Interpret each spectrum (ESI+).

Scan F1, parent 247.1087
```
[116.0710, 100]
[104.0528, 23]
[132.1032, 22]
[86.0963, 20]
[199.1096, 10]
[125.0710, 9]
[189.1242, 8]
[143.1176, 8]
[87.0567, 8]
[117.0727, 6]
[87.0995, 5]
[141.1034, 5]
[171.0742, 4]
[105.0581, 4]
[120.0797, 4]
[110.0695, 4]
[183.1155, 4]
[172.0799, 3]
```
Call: Tentative composition C13H15N2O3+. This scan alone may not settle the call. Retention 1.5 min.
Peak assignments: m/z 125.0710 C6H9N2O+; m/z 116.0710 C5H10NO2+

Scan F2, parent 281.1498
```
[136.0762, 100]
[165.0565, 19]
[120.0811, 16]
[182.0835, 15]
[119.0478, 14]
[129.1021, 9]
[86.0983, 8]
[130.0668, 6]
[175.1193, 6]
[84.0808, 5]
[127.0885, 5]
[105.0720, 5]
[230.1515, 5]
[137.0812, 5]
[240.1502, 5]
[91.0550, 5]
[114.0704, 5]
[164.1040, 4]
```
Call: Ion C14H21N2O4+, likely [M+H]+ of C14H20N2O4; structure open. This scan alone may not settle the call. Retention 1.4 min.
Peak assignments: m/z 182.0835 C12H10N2+•; m/z 136.0762 C8H10NO+; m/z 129.1021 C6H13N2O+; m/z 120.0811 C8H10N+; m/z 91.0550 C7H7+; m/z 84.0808 C5H10N+

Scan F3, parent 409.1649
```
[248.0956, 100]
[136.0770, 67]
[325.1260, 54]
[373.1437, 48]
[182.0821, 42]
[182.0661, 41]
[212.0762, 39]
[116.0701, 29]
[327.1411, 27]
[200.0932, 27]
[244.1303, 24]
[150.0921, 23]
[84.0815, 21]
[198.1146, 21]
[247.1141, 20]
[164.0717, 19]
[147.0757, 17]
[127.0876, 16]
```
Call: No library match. No formula scored well. Losses from the precursor: 2 H2O to 373.1437, C6H10O5 to 247.1141. Fragments with one fitting formula: 150.0921 C9H12NO+, 127.0876 C6H11N2O+, 116.0701 C5H10NO2+, 84.0815 C5H10N+. Retention 1.5 min.

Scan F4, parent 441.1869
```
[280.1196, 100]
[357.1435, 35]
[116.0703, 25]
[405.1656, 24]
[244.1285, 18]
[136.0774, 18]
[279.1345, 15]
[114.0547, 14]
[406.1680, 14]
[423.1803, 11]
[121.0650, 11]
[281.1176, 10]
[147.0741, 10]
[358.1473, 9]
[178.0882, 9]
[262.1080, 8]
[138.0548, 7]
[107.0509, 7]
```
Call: Tentative composition C20H29N2O9+. Retention 1.4 min.
Peak assignments: m/z 405.1656 C20H25N2O7+ loss of 2 H2O; m/z 357.1435 C19H21N2O5+ loss of CH8O4; m/z 281.1176 C18H17O3+; m/z 280.1196 C14H18NO5+; m/z 279.1345 C14H19N2O4+; m/z 262.1080 C14H16NO4+; m/z 138.0548 C7H8NO2+; m/z 121.0650 C8H9O+; m/z 116.0703 C5H10NO2+; m/z 114.0547 C5H8NO2+
Candidates for C20H28N2O9 [M+H]+, with the chance of each: 0.08 O=C(CNC(Cc1ccc(O)cc1)C(=O)N1CCCC1C(=O)O)C(O)C(O)C(O)CO (in silico); 0.04 O=C(O)C1CCCN1C(=O)C(Cc1ccc(O)cc1)NCC1(O)OC(CO)C(O)C1O (in silico); 0.88 not listed

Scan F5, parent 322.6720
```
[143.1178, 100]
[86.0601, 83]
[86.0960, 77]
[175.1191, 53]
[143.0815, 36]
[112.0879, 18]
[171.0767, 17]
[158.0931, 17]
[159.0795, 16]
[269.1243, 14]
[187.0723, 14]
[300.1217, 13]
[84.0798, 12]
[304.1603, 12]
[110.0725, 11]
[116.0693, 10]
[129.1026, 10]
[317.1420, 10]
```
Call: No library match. No formula scored well. Fragments with one fitting formula: 86.0960 C5H12N+, 86.0601 C4H8NO+. Retention 1.5 min.

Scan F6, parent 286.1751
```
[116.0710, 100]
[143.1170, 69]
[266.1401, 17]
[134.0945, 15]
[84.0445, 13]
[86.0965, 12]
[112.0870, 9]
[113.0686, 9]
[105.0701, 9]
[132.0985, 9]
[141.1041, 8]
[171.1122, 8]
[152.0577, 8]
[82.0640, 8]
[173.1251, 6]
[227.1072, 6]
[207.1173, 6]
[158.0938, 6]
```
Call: Ion C13H24N3O4+, likely [M+H]+ of C13H23N3O4; structure open. Class: Carboxylic acids and derivatives. Retention 1.5 min.
Peak assignments: m/z 171.1122 C8H15N2O2+; m/z 116.0710 C5H10NO2+; m/z 112.0870 C5H10N3+; m/z 105.0701 C8H9+; m/z 86.0965 C5H12N+; m/z 84.0445 C4H6NO+
Candidates for C13H23N3O4 [M+H]+, with the chance of each: 0.14 CC(C)CC(N)C(=O)NCC(=O)N1CCCC1C(=O)O; 0.13 Gly-Leu-Pro, CC(C)CC(NC(=O)CN)C(=O)N1CCCC1C(=O)O; 0.12 Ile-Gly-Pro, CCC(C)C(N)C(=O)NCC(=O)N1CCCC1C(=O)O; 0.11 Gly-Ile-Pro, CCC(C)C(NC(=O)CN)C(=O)N1CCCC1C(=O)O; 0.10 Ala-Val-Pro, CC(N)C(=O)NC(C(=O)N1CCCC1C(=O)O)C(C)C; 0.40 not listed

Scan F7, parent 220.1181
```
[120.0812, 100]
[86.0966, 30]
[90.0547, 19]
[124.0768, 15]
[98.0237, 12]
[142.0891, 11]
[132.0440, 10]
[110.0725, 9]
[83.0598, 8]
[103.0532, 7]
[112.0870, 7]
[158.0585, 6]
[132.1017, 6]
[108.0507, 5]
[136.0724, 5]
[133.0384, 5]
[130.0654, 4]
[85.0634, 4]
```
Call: [M+H]+ of C9H17NO5, probably pantothenic acid, CC(C)(CO)C(O)C(=O)NCCC(=O)O. Retention 1.5 min.
Peak assignments: m/z 132.1017 C6H14NO2+ loss of C3H4O3; m/z 132.0440 C8H6NO+ loss of CH12O4; m/z 130.0654 C9H8N+ loss of H10O5; m/z 124.0768 C7H10NO+ loss of C2H8O4; m/z 120.0812 C8H10N+; m/z 98.0237 C4H4NO2+; m/z 90.0547 C3H8NO2+; m/z 86.0966 C5H12N+
Candidates for C9H17NO5 [M+H]+, with the chance of each: 0.83 pantothenic acid, CC(C)(CO)C(O)C(=O)NCCC(=O)O; 0.17 not listed

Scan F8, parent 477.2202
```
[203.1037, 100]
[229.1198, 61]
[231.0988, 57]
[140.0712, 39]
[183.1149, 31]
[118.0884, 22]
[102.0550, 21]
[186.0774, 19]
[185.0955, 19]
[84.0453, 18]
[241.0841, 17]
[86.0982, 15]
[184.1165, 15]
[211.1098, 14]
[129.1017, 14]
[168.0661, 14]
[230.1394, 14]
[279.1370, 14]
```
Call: Reads as magnesium adduct ion (MgC15H39N3O10S+). Retention 1.5 min.

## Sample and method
Source given for the study: multiple bacteria species
MS platform: maXis
Study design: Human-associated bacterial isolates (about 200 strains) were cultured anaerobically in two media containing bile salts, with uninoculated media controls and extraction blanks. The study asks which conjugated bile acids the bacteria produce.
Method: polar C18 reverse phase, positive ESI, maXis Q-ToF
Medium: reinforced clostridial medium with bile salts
Extract: methanol
Strain: Bacteroides sp. 2_1_16
Material: bacterial culture
Time: 72 h anaerobic incubation
Title: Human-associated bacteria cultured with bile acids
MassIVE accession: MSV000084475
